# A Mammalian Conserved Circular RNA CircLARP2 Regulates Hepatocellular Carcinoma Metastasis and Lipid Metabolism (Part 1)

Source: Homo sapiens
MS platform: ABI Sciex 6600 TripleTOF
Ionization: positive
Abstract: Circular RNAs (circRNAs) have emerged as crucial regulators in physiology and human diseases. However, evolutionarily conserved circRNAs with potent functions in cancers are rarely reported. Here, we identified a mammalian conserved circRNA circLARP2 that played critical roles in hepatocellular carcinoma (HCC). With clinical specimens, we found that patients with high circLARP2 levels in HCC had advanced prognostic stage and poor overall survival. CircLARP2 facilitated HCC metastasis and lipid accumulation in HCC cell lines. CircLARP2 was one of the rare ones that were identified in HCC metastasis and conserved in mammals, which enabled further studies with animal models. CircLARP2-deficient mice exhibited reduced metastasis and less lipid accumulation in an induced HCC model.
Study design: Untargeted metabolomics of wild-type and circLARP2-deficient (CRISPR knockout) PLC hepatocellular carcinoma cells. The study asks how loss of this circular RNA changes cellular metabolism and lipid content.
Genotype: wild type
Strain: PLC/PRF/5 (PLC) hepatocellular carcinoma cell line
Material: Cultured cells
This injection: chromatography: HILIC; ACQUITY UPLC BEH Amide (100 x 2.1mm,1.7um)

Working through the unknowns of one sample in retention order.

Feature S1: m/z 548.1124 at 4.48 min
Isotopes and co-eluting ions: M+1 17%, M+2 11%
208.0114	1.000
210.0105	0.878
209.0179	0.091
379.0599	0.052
Ranked ion formulas (unconfirmed): C16H27N3O16P+ (100% of fragment height).

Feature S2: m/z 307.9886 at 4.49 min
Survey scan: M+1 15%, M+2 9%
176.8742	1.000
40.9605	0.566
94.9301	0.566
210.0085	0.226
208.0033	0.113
Reads as inorganic or metal-containing ion. This scan alone may not settle the call. Confidence 0.78.

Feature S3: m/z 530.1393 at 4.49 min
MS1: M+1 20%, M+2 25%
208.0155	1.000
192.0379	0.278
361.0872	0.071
Ranked ion formulas (unconfirmed): C27H25NNaO9+ (94% of fragment height).

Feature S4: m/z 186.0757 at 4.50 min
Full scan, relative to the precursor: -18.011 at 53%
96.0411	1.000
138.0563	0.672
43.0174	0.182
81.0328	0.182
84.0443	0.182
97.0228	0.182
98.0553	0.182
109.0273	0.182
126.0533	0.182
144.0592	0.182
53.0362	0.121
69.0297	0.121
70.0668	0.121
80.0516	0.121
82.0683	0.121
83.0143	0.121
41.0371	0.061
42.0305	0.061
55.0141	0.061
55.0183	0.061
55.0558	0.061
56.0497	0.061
The ion is C8H12NO4+. This ion alone may not settle the call.

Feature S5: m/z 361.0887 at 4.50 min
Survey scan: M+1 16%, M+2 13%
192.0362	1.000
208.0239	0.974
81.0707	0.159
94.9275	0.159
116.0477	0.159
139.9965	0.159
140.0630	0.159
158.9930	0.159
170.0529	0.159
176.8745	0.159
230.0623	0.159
Low-mass fragments fit 81.0707 C6H9+. Ranked ion formulas (unconfirmed): C13H17N2O10+ (86% of fragment height).

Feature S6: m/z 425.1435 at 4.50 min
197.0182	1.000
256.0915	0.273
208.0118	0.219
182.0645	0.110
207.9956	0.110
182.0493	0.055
Ranked ion formulas (unconfirmed): C24H26ClN2OS+ (100% of fragment height).

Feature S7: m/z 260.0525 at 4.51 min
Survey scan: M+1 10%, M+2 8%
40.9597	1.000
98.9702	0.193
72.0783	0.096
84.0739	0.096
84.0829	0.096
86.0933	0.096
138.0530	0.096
The ion is C8H15KNO6+. This ion alone may not settle the call. Some main peaks are unassigned, so the spectrum may be mixed.

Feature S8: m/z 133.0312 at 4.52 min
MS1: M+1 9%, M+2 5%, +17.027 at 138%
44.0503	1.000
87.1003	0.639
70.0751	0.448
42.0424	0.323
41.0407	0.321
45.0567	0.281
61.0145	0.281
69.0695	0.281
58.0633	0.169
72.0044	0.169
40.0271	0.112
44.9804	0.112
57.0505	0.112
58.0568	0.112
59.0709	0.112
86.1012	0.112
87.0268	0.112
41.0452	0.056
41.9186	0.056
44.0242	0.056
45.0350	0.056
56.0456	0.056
The ion is C5H9O2S+. This scan alone may not settle the call. Some main peaks are unassigned, so the spectrum may be mixed.

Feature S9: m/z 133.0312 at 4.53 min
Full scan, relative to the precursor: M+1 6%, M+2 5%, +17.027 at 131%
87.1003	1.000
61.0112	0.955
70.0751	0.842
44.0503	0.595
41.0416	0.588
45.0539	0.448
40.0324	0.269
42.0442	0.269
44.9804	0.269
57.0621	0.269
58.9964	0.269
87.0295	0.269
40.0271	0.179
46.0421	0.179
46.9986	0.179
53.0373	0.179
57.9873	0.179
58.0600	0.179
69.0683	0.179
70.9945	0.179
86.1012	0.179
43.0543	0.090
The ion is C5H9O2S+. This scan alone may not settle the call. Some main peaks are unassigned, so the spectrum may be mixed.

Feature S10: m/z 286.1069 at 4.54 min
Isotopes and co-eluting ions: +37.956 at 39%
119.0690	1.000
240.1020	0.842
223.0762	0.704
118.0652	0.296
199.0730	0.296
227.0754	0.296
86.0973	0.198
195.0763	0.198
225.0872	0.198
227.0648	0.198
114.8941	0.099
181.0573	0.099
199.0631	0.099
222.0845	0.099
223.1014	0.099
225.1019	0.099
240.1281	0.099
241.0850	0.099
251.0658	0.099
Tentative composition C16H16NO4+. This scan alone may not settle the call.

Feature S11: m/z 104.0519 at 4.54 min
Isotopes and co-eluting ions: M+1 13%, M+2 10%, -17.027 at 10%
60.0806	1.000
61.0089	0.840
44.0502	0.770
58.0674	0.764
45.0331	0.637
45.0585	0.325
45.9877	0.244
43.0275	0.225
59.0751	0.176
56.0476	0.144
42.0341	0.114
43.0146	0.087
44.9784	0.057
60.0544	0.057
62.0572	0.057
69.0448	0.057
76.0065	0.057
The ion is C4H10NS+. This scan alone may not settle the call. Some main peaks are unassigned, so the spectrum may be mixed.

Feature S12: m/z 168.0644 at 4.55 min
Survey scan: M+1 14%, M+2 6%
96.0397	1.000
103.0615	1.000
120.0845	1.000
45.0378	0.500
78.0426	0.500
The ion is C8H10NO3+. This scan alone may not settle the call. Some main peaks are unassigned, so the spectrum may be mixed.

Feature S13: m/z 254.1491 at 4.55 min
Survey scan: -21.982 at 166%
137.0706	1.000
Tentative composition C12H20N3O3+. Confidence 0.66.
Fragment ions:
- m/z 137.0706 C7H9N2O+

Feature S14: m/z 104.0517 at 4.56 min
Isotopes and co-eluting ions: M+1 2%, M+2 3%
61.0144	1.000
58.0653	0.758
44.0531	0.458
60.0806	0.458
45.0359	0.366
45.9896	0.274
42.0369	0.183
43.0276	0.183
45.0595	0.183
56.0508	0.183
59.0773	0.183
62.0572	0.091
Tentative composition C4H10NS+. This spectrum alone may not be enough to confirm it. Some main peaks are unassigned, so the spectrum may be mixed.

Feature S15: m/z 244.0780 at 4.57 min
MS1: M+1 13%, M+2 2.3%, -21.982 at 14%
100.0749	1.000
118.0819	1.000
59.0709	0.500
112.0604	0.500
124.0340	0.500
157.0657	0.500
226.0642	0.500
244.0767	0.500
The ion is C8H15NNaO6+. This ion alone may not settle the call.

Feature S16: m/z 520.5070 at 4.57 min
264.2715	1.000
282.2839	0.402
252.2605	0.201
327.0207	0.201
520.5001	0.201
Tentative composition C34H66NO2+. Some main peaks are unassigned, so the spectrum may be mixed.

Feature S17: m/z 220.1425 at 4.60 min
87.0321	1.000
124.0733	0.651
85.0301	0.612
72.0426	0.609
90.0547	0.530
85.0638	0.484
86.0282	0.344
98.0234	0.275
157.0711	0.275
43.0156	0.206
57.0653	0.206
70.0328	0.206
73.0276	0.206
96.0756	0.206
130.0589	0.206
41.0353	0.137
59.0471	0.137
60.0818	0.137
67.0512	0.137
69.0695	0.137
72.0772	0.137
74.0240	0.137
Low-mass fragments fit 69.0695 C5H9+, 60.0818 C3H10N+. The spectrum may be mixed.

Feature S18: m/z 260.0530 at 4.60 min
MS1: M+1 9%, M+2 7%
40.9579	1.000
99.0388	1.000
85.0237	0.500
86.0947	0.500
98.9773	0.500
The ion is C8H15KNO6+. This ion alone may not settle the call. Some main peaks are unassigned, so the spectrum may be mixed.

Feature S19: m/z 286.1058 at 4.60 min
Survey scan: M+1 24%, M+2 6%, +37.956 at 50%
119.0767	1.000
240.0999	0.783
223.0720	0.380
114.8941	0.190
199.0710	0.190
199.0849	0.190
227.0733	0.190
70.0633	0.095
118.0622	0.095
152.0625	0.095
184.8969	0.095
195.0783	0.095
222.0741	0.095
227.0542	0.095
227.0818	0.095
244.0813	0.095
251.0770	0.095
Tentative composition C16H16NO4+. This scan alone may not settle the call. Some main peaks are unassigned, so the spectrum may be mixed.

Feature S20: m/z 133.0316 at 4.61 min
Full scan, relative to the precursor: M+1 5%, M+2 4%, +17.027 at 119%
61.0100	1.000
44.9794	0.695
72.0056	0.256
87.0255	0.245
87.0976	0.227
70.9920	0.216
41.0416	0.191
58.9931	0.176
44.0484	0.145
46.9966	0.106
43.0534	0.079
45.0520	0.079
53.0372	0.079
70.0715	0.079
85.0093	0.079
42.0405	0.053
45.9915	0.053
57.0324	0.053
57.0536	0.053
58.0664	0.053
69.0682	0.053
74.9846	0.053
Ion C5H9O2S+, likely [M+H]+ of C5H8O2S; structure open. Confidence 0.88.
Fragment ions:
- m/z 43.0534 C3H7+ (C2H2O2S lost)
- m/z 44.9794 CHS+ (C4H8O2 lost)
- m/z 53.0372 C4H5+ (CH4O2S lost)
- m/z 57.0324 C3H5O+ (C2H4OS lost)
- m/z 61.0100 C2H5S+ (C3H4O2 lost)
- m/z 69.0682 C5H9+ (O2S lost)
- m/z 85.0093 C4H5S+ (CH4O2 lost)
- m/z 87.0255 C4H7S+ (CH2O2 lost)

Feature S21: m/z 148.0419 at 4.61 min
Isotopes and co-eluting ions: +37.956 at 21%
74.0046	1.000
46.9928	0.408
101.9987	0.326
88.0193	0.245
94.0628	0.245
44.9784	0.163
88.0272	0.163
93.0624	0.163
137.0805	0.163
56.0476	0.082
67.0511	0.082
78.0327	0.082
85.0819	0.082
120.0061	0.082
The ion is C5H10NO2S+. This scan alone may not settle the call. Some main peaks are unassigned, so the spectrum may be mixed.

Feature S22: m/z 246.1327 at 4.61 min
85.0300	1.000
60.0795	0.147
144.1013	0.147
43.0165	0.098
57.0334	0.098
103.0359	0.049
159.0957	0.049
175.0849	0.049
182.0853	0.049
Low-mass fragments fit 60.0795 C3H10N+, 57.0334 C3H5O+, 43.0165 C2H3O+.
